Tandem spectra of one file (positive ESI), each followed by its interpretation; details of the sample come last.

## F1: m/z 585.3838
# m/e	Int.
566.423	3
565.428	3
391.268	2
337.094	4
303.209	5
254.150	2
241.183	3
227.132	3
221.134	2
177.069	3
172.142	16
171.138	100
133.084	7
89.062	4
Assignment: Tentatively CCCCCCCC(=O)OCCOCCOCCOCCOCCOCCOCCOCCOCCOCCO (C28H56O12, [M+H]+). Observed at 5.0 min.
Ranked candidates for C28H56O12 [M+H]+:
51% CCCCCCCC(=O)OCCOCCOCCOCCOCCOCCOCCOCCOCCOCCO
11% CCCCC(CC)C(=O)OCCOCCOCCOCCOCCOCCOCCOCCOCCOCCO
38% not listed
Peak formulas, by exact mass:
171.138: C10H19O2+
303.209: C23H27+

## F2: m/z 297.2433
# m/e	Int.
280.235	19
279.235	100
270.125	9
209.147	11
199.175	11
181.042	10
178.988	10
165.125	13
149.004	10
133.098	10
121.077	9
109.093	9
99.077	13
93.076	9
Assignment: Best ion formula, uncertain: C18H33O3+. This scan alone may not settle the call. Observed at 4.8 min.
Peak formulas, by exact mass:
279.235: C18H31O2+

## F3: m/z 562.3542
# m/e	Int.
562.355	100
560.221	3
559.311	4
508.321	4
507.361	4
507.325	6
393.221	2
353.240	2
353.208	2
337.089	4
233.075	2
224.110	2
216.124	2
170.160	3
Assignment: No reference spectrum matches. No formula scored well. Losses from the precursor: 3 H2O to 508.321. Observed at 4.2 min.

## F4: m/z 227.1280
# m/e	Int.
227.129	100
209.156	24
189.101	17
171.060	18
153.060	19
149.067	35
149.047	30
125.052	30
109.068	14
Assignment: Best ion formula, uncertain: C12H19O4+. Possibly formed in the source. Some main peaks are unassigned, so the spectrum may be mixed. Observed at 4.4 min.

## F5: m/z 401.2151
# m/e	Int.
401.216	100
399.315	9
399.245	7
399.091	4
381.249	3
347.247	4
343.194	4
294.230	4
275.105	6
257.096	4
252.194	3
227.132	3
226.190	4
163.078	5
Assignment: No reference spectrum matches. No formula scored well. Observed at 4.9 min.

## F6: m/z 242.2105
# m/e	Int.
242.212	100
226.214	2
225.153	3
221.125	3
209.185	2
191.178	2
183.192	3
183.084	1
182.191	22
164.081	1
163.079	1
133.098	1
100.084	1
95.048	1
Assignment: Best ion formula, uncertain: C14H28NO2+. Observed at 4.0 min.
Peak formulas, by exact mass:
95.048: C6H7O+
182.191: C12H24N+
242.212: C14H28NO2+ precursor

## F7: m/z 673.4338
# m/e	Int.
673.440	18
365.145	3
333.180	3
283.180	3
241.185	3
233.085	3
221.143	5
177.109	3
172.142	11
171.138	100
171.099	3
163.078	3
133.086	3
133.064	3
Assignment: Best ion formula, uncertain: C32H65O14+. Observed at 5.0 min.
Ranked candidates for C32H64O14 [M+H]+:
6% CCCCCCCC(=O)OCCOCCOCCOCCOCCOCCOCCOCCOCCOCCOCCOCCO
4% CCCCC(CC)C(=O)OCCOCCOCCOCCOCCOCCOCCOCCOCCOCCOOCCCCO
90% not listed
Peak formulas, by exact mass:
171.138: C10H19O2+
673.440: C32H65O14+ precursor

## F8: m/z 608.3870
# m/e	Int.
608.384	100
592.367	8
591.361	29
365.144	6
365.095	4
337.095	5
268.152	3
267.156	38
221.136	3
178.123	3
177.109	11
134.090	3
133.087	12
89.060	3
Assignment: Likely HO-PEG13-OH, OCCOCCOCCOCCOCCOCCOCCOCCOCCOCCOCCOCCOCCO (C26H54O14, [M+NH4]+). Likely class: Organooxygen compounds. Observed at 3.0 min.
Ranked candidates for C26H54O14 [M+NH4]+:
77% HO-PEG13-OH, OCCOCCOCCOCCOCCOCCOCCOCCOCCOCCOCCOCCOCCO
23% not listed
Peak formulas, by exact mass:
89.060: C4H9O2+
133.087: C6H13O3+
178.123: C11H16NO+
221.136: C10H21O5+
267.156: C15H23O4+
337.095: C9H21O13+
591.361: C26H55O14+
608.384: C26H58NO14+ precursor

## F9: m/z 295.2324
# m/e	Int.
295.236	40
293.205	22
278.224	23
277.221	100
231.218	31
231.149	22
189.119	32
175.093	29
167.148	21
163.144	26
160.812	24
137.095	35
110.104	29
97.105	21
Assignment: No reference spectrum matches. No formula scored well. Losses from the precursor: H2O to 277.221, CH2O2 + H2O to 231.218. Observed at 4.6 min.

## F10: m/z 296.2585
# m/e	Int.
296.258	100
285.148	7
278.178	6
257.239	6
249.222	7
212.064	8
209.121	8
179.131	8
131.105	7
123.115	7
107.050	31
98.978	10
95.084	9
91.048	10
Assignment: Best ion formula, uncertain: C18H34NO2+. Observed at 4.4 min.

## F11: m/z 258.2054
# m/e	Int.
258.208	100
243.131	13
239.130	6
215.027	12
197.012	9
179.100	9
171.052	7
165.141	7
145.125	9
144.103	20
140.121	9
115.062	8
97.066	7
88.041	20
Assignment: Best ion formula, uncertain: C14H28NO3+. This scan alone may not settle the call. Observed at 3.5 min.

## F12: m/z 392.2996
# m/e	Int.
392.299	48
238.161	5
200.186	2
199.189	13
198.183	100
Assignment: Ion C20H42NO6+, likely [M+H]+ of C20H41NO6; structure open. Observed at 4.7 min.
Ranked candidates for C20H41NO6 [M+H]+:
23% CCCCCCCCCC(=O)NCCOCCOCCOCCOCCO (in silico)
77% not listed
Peak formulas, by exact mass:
198.183: C12H24NO+
392.299: C20H42NO6+ precursor

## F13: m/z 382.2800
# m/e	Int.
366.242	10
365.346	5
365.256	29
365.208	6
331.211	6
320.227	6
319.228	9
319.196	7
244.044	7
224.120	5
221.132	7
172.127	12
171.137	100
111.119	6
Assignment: Ion C18H40NO7+, likely [M+NH4]+ of C18H36O7; structure open. This scan alone may not settle the call. Observed at 4.9 min.
Ranked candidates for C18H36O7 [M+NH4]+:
42% CCCCCCCC(=O)OCCOCCOCCOCCOCCO
58% not listed
Peak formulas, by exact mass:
171.137: C10H19O2+
365.256: C18H37O7+

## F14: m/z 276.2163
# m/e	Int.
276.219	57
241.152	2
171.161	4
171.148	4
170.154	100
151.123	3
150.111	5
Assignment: Ion C14H30NO4+, likely [M+H]+ of C14H29NO4; structure open. This scan alone may not settle the call. Observed at 3.8 min.
Ranked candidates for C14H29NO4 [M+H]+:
11% N-[2-[2-(2-hydroxyethoxy)ethoxy]ethyl]octanamide, CCCCCCCC(=O)NCCOCCOCCO
89% not listed
Peak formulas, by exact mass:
150.111: C6H16NO3+
170.154: C10H20NO+
276.219: C14H30NO4+ precursor

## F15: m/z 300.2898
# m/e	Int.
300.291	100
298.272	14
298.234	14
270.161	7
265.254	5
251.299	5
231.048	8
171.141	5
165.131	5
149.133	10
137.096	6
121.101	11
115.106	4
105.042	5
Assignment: Best ion formula, uncertain: C18H38NO2+. Observed at 4.6 min.

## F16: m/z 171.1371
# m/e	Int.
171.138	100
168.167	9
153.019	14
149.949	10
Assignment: Best ion formula, uncertain: C10H19O2+. Observed at 4.9 min.

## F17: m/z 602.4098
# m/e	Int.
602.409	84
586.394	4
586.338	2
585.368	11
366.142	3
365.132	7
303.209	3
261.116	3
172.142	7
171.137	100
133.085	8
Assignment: Tentatively CCCCCCCC(=O)OCCOCCOCCOCCOCCOCCOCCOCCOCCOCCO (C28H56O12, [M+NH4]+). This scan alone may not settle the call. Observed at 5.0 min.
Ranked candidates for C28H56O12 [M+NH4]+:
53% CCCCCCCC(=O)OCCOCCOCCOCCOCCOCCOCCOCCOCCOCCO
15% CCCCC(CC)C(=O)OCCOCCOCCOCCOCCOCCOCCOCCOCCOCCO
32% not listed
Peak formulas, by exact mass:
133.085: C6H13O3+
171.137: C10H19O2+
602.409: C28H60NO12+ precursor

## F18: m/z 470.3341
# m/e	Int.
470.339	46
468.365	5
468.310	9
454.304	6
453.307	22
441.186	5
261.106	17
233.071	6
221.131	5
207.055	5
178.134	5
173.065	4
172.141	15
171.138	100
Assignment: Ion C22H48NO9+, likely [M+NH4]+ of C22H44O9; structure open. This scan alone may not settle the call. Observed at 5.0 min.
Ranked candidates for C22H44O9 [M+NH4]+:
31% CCCCCCCC(=O)OCCOCCOCCOCCOCCOCCOCCO
16% CCCCC(CC)C(=O)OCCOCCOCCOCCOCCOCCOCCO
53% not listed
Peak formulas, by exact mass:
171.138: C10H19O2+
221.131: C17H17+
453.307: C22H45O9+
454.304: C21H44NO9+

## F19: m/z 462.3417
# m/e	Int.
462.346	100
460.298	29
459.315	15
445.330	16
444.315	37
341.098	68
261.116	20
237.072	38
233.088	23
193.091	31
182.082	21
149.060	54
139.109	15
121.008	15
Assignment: Composition C24H48NO7+; not identified further. This scan alone may not settle the call. Some main peaks are unassigned, so the spectrum may be mixed. Observed at 4.6 min.

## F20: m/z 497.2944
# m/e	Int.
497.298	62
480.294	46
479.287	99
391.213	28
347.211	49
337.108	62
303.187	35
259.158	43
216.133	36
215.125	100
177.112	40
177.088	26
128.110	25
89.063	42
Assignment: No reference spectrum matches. No formula scored well. Losses from the precursor: H2O to 479.287. Observed at 3.8 min.

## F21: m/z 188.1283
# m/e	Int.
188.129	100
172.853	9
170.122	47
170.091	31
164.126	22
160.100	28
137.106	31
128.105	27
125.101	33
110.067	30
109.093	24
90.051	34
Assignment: Composition C9H18NO3+; not identified further. This scan alone may not settle the call. Some main peaks are unassigned, so the spectrum may be mixed. Observed at 2.8 min.

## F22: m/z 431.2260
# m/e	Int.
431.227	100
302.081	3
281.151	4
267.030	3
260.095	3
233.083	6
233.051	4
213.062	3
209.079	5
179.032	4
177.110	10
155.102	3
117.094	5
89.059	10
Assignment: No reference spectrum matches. No formula scored well. Small ions: 89.059 C4H9O2+. Often a marker: 89.059 (polyethylene glycol unit); isomers are possible. Observed at 3.7 min.

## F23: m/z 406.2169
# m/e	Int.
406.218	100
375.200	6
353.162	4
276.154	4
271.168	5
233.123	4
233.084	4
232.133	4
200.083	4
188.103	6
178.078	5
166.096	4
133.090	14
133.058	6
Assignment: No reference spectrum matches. No formula scored well. Observed at 3.2 min.

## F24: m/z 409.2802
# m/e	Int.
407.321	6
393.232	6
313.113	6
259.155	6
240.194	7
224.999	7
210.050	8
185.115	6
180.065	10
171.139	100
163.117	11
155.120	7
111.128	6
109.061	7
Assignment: Ion C20H41O8+, likely [M+H]+ of C20H40O8; structure open. This scan alone may not settle the call. Observed at 4.9 min.
Ranked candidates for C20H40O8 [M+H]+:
33% CCCCCCCC(=O)OCCOCCOCCOCCOCCOCCO
67% not listed
Peak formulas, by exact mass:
171.139: C10H19O2+
185.115: C10H17O3+

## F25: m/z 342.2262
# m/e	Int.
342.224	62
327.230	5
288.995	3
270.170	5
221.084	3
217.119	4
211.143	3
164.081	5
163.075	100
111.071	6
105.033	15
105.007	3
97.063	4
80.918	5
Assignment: Best ion formula, uncertain: C18H32NO5+. Observed at 4.0 min.
Peak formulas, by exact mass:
105.033: C7H5O+
163.075: C10H11O2+
270.170: C14H24NO4+
342.224: C18H32NO5+ precursor

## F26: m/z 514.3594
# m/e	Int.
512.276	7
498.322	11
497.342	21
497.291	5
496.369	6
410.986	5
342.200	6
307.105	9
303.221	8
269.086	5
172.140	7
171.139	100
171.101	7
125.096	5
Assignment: Ion C24H52NO10+, likely [M+NH4]+ of C24H48O10; structure open. This scan alone may not settle the call. Observed at 5.0 min.
Ranked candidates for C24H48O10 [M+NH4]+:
34% CCCCCCCC(=O)OCCOCCOCCOCCOCCOCCOCCOCCO
19% CCCCC(CC)C(=O)OCCOCCOCCOCCOCCOCCOCCOCCO
47% not listed
Peak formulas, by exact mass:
125.096: C8H13O+
171.101: C9H15O3+
171.139: C10H19O2+
269.086: C9H17O9+
498.322: C23H48NO10+

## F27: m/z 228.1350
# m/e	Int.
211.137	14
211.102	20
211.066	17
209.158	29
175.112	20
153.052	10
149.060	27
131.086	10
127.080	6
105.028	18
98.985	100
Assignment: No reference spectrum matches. Candidate ion formulas, none certain: C8H23NO4P+, score 0.08. Observed at 3.6 min.

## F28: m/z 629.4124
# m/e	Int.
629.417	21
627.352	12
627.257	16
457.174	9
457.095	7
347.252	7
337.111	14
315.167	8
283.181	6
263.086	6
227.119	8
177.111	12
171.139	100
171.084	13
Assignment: Tentatively CCCCCCCC(=O)OCCOCCOCCOCCOCCOCCOCCOCCOCCOCCOCCO (C30H60O13, [M+H]+). Likely class: Fatty Acyls. This scan alone may not settle the call. Observed at 5.0 min.
Ranked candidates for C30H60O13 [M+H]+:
61% CCCCCCCC(=O)OCCOCCOCCOCCOCCOCCOCCOCCOCCOCCOCCO
6% CCCCC(CC)C(=O)OCCOCCOCCOCCOCCOCCOCCOCCOCCOCCOCCO
33% not listed
Peak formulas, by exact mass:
171.139: C10H19O2+
177.111: C8H17O4+
315.167: C12H27O9+
629.417: C30H61O13+ precursor

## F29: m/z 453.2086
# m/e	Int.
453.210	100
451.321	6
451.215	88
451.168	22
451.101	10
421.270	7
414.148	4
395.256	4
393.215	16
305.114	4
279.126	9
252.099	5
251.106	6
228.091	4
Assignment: Composition C18H38KO10+; not identified further. This ion alone may not settle the call. Observed at 2.6 min.

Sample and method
Source given for the study: environmental samples
Acquired on: maXis
Study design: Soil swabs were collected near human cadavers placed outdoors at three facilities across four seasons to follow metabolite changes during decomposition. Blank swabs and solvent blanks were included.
This injection: method: reverse phase C18, positive ESI, maXis II; treatment: cadaver decomposition; material: soil swab near human cadaver; setting: temperate forest facility
Project: Postmortem interval prediction using metabolomics - Soil samples during body decomposition
